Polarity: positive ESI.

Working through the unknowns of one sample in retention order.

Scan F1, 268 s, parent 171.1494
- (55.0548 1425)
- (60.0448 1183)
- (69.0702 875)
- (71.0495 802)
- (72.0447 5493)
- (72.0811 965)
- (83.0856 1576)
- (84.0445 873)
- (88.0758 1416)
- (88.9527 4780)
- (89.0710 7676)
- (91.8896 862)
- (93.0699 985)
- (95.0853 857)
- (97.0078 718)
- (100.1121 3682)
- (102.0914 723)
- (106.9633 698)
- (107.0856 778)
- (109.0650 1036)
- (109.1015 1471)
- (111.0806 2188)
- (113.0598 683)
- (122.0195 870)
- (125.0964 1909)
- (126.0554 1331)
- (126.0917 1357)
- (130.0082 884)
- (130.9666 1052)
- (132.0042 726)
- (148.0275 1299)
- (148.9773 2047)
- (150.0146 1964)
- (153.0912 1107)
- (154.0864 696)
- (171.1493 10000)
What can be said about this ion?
C9H19N2O+; most likely C9H18N2O as [M+H]+. No structure assigned.
Fragment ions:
- 171.1493: C9H19N2O+ (precursor)
- 126.0917: C7H12NO+ loss of C2H7N
- 125.0964: C8H13O+ loss of CH6N2
- 111.0806: C7H11O+ loss of C2H8N2
- 109.1015: C8H13+ loss of CH6N2O
- 107.0856: C8H11+ loss of CH8N2O
- 102.0914: C5H12NO+ loss of C4H7N
- 100.1121: C6H14N+ loss of C3H5NO
- 95.0853: C7H11+ loss of C2H8N2O
- 93.0699: C7H9+ loss of C2H10N2O
- 89.0710: C3H9N2O+ loss of C6H10
- 88.0758: C4H10NO+ loss of C5H9N
- 84.0445: C4H6NO+ loss of C5H13N
- 83.0856: C6H11+ loss of C3H8N2O
- 72.0811: C4H10N+ loss of C5H9NO
- 72.0447: C3H6NO+ loss of C6H13N
- 71.0495: C4H7O+
- 69.0702: C5H9+
- 60.0448: C2H6NO+
- 55.0548: C4H7+

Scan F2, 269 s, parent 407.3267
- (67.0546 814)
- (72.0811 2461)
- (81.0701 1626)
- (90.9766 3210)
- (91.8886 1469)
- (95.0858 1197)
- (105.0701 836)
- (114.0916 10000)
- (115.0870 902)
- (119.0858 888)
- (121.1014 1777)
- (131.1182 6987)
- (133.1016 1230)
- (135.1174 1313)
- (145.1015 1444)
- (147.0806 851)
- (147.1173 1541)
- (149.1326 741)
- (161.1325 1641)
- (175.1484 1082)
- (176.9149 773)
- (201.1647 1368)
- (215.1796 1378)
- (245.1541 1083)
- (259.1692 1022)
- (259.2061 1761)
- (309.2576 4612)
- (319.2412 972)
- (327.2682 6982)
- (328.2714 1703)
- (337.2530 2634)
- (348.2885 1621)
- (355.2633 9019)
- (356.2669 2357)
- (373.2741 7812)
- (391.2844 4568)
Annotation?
The ion is C24H43N2O3+. A better scan would help confirm this.
Fragment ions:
- 327.2682: C23H35O+ loss of CH8N2O2
- 309.2576: C23H33+ loss of CH10N2O3
- 259.2061: C18H27O+
- 215.1796: C16H23+
- 201.1647: C15H21+
- 175.1484: C13H19+
- 161.1325: C12H17+
- 149.1326: C11H17+
- 147.1173: C11H15+
- 147.0806: C10H11O+
- 145.1015: C11H13+
- 135.1174: C10H15+
- 133.1016: C10H13+
- 131.1182: C6H15N2O+
- 121.1014: C9H13+
- 119.0858: C9H11+
- 115.0870: C5H11N2O+
- 114.0916: C6H12NO+
- 105.0701: C8H9+
- 95.0858: C7H11+
- 81.0701: C6H9+
- 72.0811: C4H10N+
- 67.0546: C5H7+

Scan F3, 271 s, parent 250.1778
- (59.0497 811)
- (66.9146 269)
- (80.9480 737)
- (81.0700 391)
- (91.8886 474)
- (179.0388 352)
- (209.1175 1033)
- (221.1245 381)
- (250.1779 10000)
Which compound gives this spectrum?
The ion is C13H25NNaO2+. This ion alone may not settle the call.

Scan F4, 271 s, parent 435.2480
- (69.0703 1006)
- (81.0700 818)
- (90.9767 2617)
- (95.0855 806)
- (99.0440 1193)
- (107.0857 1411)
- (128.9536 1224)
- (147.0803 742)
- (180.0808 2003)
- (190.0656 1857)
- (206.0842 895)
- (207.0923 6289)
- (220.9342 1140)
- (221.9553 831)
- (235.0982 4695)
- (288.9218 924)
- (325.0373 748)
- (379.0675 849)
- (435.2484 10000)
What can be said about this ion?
By mass alone: 147.0803 C10H11O+, 107.0857 C8H11+, 99.0440 C5H7O2+, 95.0855 C7H11+, 81.0700 C6H9+, 69.0703 C5H9+.

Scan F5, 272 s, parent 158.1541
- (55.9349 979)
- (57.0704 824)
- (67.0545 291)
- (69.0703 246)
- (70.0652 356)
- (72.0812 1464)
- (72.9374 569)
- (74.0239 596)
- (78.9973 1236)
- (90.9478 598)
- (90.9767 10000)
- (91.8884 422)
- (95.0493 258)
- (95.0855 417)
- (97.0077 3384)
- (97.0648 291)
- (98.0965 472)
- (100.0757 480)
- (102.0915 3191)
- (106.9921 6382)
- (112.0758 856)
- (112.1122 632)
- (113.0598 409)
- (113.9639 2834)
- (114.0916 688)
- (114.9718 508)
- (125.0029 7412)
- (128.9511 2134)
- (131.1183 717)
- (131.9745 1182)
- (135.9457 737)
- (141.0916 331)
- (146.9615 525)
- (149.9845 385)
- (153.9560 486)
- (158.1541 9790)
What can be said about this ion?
Best ion formula, uncertain: C9H20NO+. Some main peaks are unassigned, so the spectrum may be mixed.

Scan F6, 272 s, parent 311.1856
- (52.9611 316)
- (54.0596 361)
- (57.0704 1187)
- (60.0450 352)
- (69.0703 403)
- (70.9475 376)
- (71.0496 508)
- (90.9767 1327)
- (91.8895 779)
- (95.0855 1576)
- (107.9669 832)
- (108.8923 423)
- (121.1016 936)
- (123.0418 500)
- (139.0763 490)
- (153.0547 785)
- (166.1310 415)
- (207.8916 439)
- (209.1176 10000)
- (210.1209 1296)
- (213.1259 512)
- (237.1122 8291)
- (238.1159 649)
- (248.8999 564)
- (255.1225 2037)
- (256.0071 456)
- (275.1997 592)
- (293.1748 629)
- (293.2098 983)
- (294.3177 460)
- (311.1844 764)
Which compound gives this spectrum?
C17H27O5+; most likely C17H26O5 as [M+H]+. No structure assigned.
Fragment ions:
- 311.1844: C17H27O5+ (precursor)
- 293.1748: C17H25O4+ loss of H2O
- 255.1225: C13H19O5+ loss of C4H8
- 237.1122: C13H17O4+ loss of C4H10O
- 209.1176: C12H17O3+
- 153.0547: C8H9O3+
- 139.0763: C8H11O2+
- 121.1016: C9H13+
- 95.0855: C7H11+
- 71.0496: C4H7O+
- 69.0703: C5H9+
- 57.0704: C4H9+

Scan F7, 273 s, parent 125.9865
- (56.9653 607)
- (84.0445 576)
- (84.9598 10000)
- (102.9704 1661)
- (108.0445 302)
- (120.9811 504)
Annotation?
Likely calcium adduct ion: CaC3H4NO2+.

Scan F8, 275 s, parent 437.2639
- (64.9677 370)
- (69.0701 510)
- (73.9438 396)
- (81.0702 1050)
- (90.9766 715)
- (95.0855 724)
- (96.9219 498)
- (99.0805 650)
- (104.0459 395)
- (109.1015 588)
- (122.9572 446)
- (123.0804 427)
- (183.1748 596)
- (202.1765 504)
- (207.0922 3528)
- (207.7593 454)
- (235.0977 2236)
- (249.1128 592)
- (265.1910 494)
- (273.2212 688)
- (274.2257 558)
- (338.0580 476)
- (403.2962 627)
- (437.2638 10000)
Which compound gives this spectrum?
By mass alone: 123.0804 C8H11O+, 109.1015 C8H13+, 99.0805 C6H11O+, 95.0855 C7H11+, 81.0702 C6H9+, 69.0701 C5H9+.

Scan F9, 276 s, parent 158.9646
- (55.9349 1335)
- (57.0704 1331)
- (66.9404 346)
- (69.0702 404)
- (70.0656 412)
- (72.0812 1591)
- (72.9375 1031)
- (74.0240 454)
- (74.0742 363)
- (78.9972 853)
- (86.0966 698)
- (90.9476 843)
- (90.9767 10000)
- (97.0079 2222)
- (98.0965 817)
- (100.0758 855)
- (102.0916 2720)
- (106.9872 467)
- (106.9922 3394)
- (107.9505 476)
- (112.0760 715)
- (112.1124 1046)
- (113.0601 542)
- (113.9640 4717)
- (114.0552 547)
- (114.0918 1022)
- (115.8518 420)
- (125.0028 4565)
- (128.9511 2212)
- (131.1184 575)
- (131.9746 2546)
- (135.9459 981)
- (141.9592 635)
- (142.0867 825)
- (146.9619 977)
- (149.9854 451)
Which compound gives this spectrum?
No annotation.

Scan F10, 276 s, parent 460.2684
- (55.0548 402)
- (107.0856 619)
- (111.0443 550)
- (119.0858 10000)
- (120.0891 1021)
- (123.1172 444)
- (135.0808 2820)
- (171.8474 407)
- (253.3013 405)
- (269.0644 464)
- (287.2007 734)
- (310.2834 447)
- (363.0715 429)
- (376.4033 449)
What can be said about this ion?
By mass alone: 135.0808 C9H11O+, 119.0858 C9H11+, 111.0443 C6H7O2+, 107.0856 C8H11+. Ranked ion formulas (unconfirmed): C26H38NO6+ (63% of fragment height).

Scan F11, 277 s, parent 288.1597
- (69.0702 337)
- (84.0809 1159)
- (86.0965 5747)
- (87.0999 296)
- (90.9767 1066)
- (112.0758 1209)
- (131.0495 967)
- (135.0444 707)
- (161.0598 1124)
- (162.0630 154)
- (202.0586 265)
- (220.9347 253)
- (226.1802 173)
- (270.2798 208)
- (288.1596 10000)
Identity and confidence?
Tentatively Piperanine, O=C(C=CCCc1ccc2c(c1)OCO2)N1CCCCC1 or a related isomer (C17H21NO3, [M+H]+). Class: Benzodioxoles.
Fragment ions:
- 288.1596: C17H22NO3+ (precursor)
- 161.0598: C10H9O2+
- 135.0444: C8H7O2+
- 131.0495: C9H7O+
- 112.0758: C6H10NO+
- 86.0965: C5H12N+
- 84.0809: C5H10N+
- 69.0702: C5H9+

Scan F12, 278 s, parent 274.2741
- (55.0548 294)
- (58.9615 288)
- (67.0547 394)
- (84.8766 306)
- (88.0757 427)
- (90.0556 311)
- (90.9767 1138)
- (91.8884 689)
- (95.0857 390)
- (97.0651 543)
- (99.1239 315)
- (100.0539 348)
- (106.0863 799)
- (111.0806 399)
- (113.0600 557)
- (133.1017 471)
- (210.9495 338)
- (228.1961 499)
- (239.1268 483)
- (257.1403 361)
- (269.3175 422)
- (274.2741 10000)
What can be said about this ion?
The ion is C16H36NO2+. A better scan would help confirm this.

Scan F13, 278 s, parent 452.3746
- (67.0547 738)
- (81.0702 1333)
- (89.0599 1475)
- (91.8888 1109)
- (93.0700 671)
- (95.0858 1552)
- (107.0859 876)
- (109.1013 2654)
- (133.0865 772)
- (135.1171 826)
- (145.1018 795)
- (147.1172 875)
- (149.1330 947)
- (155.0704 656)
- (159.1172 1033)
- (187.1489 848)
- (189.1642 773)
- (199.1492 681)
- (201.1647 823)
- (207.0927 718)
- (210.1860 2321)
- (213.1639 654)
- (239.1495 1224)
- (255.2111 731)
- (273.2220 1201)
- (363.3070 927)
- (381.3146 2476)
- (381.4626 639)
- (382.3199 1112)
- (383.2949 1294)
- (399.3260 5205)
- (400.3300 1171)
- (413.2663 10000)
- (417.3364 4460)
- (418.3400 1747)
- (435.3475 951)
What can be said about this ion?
Best ion formula, uncertain: C27H50NO4+.

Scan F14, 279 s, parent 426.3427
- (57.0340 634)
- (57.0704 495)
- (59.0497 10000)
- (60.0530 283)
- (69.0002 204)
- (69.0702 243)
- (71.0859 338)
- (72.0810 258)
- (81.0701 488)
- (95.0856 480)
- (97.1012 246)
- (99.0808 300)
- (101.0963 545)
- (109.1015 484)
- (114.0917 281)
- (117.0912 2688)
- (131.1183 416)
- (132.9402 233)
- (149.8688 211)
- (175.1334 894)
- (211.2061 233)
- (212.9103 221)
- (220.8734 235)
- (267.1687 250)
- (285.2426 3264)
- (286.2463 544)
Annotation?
Best ion formula, uncertain: C21H48NO7+.
Fragment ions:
- 175.1334: C9H19O3+
- 117.0912: C6H13O2+
- 109.1015: C8H13+
- 101.0963: C6H13O+
- 95.0856: C7H11+
- 81.0701: C6H9+
- 59.0497: C3H7O+
- 57.0704: C4H9+
- 57.0340: C3H5O+
Candidates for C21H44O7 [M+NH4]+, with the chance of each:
- CC(O)COC(C)COC(C)COC(C)COC(C)COC(C)COC(C)C (in silico), p=15%
- CC(C)OC(C)COC(C)COC(C)COC(C)COC(C)COC(C)CO, p=4%
- other, p=81%

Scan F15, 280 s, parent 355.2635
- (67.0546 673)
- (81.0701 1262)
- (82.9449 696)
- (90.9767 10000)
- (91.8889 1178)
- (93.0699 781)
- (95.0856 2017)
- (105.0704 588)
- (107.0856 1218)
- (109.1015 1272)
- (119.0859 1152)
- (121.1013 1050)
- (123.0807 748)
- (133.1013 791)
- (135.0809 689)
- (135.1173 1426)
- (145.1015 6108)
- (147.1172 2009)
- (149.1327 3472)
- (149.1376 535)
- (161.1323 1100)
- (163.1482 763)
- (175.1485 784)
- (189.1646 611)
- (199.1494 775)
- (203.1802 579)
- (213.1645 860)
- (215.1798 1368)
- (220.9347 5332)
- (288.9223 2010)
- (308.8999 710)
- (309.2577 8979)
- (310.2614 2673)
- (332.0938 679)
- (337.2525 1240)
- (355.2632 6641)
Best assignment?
The ion is C24H35O2+.
Fragment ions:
- 355.2632: C24H35O2+ (precursor)
- 337.2525: C24H33O+ loss of H2O
- 309.2577: C23H33+ loss of CH2O2
- 215.1798: C16H23+
- 213.1645: C16H21+
- 203.1802: C15H23+
- 199.1494: C15H19+
- 189.1646: C14H21+
- 175.1485: C13H19+
- 163.1482: C12H19+
- 161.1323: C12H17+
- 149.1327: C11H17+
- 147.1172: C11H15+
- 145.1015: C11H13+
- 135.1173: C10H15+
- 135.0809: C9H11O+
- 133.1013: C10H13+
- 123.0807: C8H11O+
- 121.1013: C9H13+
- 119.0859: C9H11+
- 109.1015: C8H13+
- 107.0856: C8H11+
- 105.0704: C8H9+
- 95.0856: C7H11+
- 93.0699: C7H9+
- 81.0701: C6H9+
- 67.0546: C5H7+
Candidates, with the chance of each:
- 12-Ketolithocholic acid, CC(CCC(=O)O)C1CCC2C3CCC4CC(O)CCC4(C)C3CC(=O)C12C as [M+H-2H2O]+, p=16%
- CC(C=CC(=O)O)C1CCC2C3CCC4CCCCC4(C)C3CC(=O)C12C as [M+H-H2O]+, p=5%
- other, p=79%

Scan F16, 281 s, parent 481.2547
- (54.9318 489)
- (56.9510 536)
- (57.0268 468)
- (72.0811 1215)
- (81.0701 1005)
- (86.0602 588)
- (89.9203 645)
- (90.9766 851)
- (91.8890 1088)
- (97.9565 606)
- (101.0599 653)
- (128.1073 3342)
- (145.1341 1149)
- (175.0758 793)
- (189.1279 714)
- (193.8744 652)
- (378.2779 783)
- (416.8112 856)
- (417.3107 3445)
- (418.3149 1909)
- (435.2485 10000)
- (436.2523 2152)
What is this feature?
By mass alone: 145.1341 C7H17N2O+, 128.1073 C7H14NO+, 101.0599 C5H9O2+, 86.0602 C4H8NO+, 81.0701 C6H9+, 72.0811 C4H10N+.
